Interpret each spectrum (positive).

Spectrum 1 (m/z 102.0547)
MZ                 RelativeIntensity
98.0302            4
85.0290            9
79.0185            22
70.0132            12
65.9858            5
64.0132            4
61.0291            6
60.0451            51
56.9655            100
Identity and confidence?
The ion is C4H8NO2+. Much of the strong signal is not assigned to this ion. Retention 12.4 min.

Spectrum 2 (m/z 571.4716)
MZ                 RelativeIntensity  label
571.4720           8                  C37H63O4+ precursor
261.2207           6
161.1324           7                  C12H17+
159.1170           7                  C12H15+
149.1325           7                  C11H17+
147.1170           5                  C11H15+
145.1012           9                  C11H13+
135.1169           20                 C10H15+
133.1013           14                 C10H13+
131.0856           14                 C10H11+
123.1170           6                  C9H15+
121.1014           29                 C9H13+
119.0858           17                 C9H11+
117.0702           12                 C9H9+
111.1172           17                 C8H15+
109.1015           17                 C8H13+
107.0858           28                 C8H11+
105.0702           26                 C8H9+
105.0451           7
97.1016            50                 C7H13+
95.0860            50                 C7H11+
95.0496            27                 C6H7O+
93.0704            68                 C7H9+
91.0547            66                 C7H7+
85.1017            8                  C6H13+
83.0861            65                 C6H11+
81.0705            77                 C6H9+
79.0548            96                 C6H7+
77.0392            5                  C6H5+
71.0862            16                 C5H11+
69.0705            93                 C5H9+
67.0549            87                 C5H7+
65.0392            6                  C5H5+
57.0706            28                 C4H9+
55.0549            100                C4H7+
53.0393            7                  C4H5+
What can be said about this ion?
Ion formula probably C37H63O4+. Retention 12.4 min.

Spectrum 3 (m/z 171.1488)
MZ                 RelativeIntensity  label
171.1492           69                 C9H19N2O+ precursor
148.0186           16
130.0080           8
120.0239           11
118.9842           6
97.0081            33
89.0715            39                 C3H9N2O+ (loss of C6H10)
88.9531            18
83.0861            17                 C6H11+ (loss of C3H8N2O)
78.9977            8
72.0450            100                C3H6NO+ (loss of C6H13N)
68.9527            31
55.0549            28                 C4H7+
Best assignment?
[M+H]+ of C9H18N2O; best candidate, uncertain: 3-Cyclohexyl-1,1-dimethylurea, CN(C)C(=O)NC1CCCCC1. Retention 12.2 min.
Chance of each structure for C9H18N2O [M+H]+: 3-Cyclohexyl-1,1-dimethylurea, CN(C)C(=O)NC1CCCCC1: 0.51 | not listed: 0.49

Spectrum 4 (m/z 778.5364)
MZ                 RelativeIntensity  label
184.0734           100
125.0000           36
98.9846            14
86.0970            42                 C5H12N+
71.0736            10
60.0814            7                  C3H10N+
Best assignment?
Ion formula probably C42H78NNaO8P+. This ion alone may not settle the call. Retention 12.3 min.

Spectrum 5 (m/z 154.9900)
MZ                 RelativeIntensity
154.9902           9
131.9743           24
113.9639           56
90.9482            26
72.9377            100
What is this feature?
Reads as inorganic or metal-containing ion. Retention 12.3 min.

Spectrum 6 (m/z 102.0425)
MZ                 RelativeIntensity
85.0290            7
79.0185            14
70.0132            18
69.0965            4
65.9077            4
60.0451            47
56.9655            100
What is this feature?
Fragments with one fitting formula: 60.0451 C2H6NO+. No confident formula. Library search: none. Retention 12.4 min.

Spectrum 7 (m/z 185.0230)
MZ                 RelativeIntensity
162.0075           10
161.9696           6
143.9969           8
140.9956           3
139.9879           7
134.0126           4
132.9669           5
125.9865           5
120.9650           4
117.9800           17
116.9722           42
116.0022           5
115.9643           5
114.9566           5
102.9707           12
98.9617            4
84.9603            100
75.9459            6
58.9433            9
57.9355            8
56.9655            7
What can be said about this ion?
Reads as inorganic or metal-containing ion. Retention 12.3 min.

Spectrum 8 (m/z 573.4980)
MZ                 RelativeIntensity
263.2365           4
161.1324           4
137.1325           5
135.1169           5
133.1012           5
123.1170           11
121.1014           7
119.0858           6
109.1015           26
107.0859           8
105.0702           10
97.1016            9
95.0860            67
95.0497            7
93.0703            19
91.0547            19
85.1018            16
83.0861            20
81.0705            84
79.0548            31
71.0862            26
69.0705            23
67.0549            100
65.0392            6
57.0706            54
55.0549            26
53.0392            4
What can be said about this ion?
Fragments with one fitting formula: 123.1170 C9H15+, 121.1014 C9H13+, 119.0858 C9H11+, 109.1015 C8H13+, 107.0859 C8H11+, 105.0702 C8H9+, 97.1016 C7H13+, 95.0860 C7H11+, 95.0497 C6H7O+, 93.0703 C7H9+, 91.0547 C7H7+, 85.1018 C6H13+, 83.0861 C6H11+, 81.0705 C6H9+, 79.0548 C6H7+, 71.0862 C5H11+, 69.0705 C5H9+, 67.0549 C5H7+, 65.0392 C5H5+, 57.0706 C4H9+, 55.0549 C4H7+. No confident formula. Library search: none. Retention 12.5 min.

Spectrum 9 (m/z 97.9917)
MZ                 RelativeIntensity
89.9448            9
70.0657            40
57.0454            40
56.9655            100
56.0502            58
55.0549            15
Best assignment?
No confident formula. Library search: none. Retention 12.4 min.

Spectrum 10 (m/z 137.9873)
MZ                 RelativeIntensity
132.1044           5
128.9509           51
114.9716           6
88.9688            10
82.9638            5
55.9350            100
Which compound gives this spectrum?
Reads as inorganic or metal-containing ion. Retention 12.3 min.

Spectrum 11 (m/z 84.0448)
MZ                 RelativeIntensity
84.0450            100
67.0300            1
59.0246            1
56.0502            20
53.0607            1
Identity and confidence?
Neutral losses: CO to 56.0502. Fragments with one fitting formula: 56.0502 C3H6N+. No confident formula. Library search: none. Retention 12.2 min.

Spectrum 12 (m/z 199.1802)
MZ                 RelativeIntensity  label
199.1806           37                 C11H23N2O+ precursor
176.0132           11
158.0029           23
148.0182           6
130.0082           6
125.0027           53
120.0240           4
106.9922           18
100.0761           24                 C5H10NO+ (loss of C6H13N)
97.0080            42
83.0861            12                 C6H11+
78.9977            17
74.0971            100                C4H12N+
72.0450            18                 C3H6NO+
60.9871            4
55.0549            18                 C4H7+
Which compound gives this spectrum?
Likely formula C11H22N2O ([M+H]+, ion C11H23N2O+). Likely class: Organic carbonic acids and derivatives. Retention 12.4 min.
Chance of each structure for C11H22N2O [M+H]+: 3-cyclohexyl-1,1-diethylurea, CCN(CC)C(=O)NC1CCCCC1: 0.52 | not listed: 0.48

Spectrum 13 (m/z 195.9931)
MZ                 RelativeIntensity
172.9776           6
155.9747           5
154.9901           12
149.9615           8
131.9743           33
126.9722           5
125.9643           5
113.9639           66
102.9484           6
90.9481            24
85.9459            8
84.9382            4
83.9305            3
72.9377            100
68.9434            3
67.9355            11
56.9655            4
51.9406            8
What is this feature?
Reads as inorganic or metal-containing ion. Retention 12.3 min.

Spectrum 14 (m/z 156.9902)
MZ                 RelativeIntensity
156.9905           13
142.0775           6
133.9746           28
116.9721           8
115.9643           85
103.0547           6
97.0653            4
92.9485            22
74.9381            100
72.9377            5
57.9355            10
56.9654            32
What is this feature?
Reads as inorganic or metal-containing ion. Retention 12.3 min.

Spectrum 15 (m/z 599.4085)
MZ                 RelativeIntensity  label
233.1536           36                 C15H21O2+
221.1536           39                 C14H21O2+
193.1012           25                 C15H13+
171.1169           27                 C13H15+
169.1012           33                 C13H13+
165.0909           41                 C10H13O2+
165.0700           27                 C13H9+
159.1169           28                 C12H15+
159.0805           22                 C11H11O+
157.1012           40                 C12H13+
156.0934           27                 C12H12+•
155.0855           34                 C12H11+
149.0959           22                 C10H13O+
145.1012           39                 C11H13+
143.0855           53                 C11H11+
142.0777           39                 C11H10+•
141.0699           25                 C11H9+
135.0805           27                 C9H11O+
133.1012           33                 C10H13+
131.0856           40                 C10H11+
129.0700           29                 C10H9+
128.0622           27                 C10H8+•
121.1014           43                 C9H13+
119.0858           68                 C9H11+
117.0702           28                 C9H9+
107.0859           54                 C8H11+
105.0702           100                C8H9+
95.0860            44                 C7H11+
95.0496            31                 C6H7O+
93.0703            71                 C7H9+
91.0547            96                 C7H7+
81.0704            80                 C6H9+
79.0548            75                 C6H7+
69.0705            22                 C5H9+
67.0549            81                 C5H7+
55.0549            28                 C4H7+
Best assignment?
Ion formula probably C40H55O4+. Retention 12.2 min.

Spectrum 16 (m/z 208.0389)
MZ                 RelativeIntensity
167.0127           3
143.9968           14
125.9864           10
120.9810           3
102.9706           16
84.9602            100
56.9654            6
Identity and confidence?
Reads as inorganic or metal-containing ion. Retention 12.3 min.

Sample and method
Organism or sample type: Arabidopsis thaliana
Mass spectrometer: Q Exactive
Study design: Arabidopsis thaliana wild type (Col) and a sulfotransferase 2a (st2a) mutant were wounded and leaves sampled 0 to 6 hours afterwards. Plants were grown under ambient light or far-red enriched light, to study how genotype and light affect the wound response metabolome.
Treatment: wounding
Material: leaves
Method: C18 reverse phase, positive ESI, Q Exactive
Extract: methanol-water (1:1)
Setting: far-red enriched light
Time: 6 h after wounding
Genotype: wild type (Col)
Dataset: Athaliana WT mutant 0-6h positive mode
